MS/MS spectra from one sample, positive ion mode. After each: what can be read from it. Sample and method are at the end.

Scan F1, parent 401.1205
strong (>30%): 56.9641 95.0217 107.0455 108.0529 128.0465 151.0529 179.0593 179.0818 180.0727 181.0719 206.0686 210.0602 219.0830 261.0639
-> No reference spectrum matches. No confident formula. Elutes at 1.6 min.

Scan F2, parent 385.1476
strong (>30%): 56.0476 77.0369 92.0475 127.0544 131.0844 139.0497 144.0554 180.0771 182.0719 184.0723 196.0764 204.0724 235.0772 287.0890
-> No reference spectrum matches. No confident formula. Precursor loses C8H13NO5 to 182.0719. Low-mass fragments fit 127.0544 C10H7+, 56.0476 C3H6N+. Elutes at 1.6 min.

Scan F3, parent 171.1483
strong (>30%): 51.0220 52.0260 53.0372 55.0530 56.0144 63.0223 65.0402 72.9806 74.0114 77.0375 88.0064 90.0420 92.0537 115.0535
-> Composition C9H19N2O+; not identified further. This scan alone may not settle the call. Elutes at 1.6 min.

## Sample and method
Source: Antarctic bacteria
Instrument: Agilent QTOF
Medium: M1
Dataset: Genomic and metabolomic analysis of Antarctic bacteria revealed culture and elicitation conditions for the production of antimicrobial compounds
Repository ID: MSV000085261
